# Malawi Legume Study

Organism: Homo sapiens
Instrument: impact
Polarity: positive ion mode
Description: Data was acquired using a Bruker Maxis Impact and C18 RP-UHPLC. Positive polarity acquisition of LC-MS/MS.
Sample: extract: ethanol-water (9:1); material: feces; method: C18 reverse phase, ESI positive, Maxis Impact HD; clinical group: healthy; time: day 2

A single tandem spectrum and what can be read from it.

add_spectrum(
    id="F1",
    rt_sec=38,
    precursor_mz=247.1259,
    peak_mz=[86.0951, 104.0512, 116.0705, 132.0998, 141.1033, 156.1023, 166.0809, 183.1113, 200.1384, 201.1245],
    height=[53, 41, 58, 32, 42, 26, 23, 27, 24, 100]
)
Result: Unassigned.
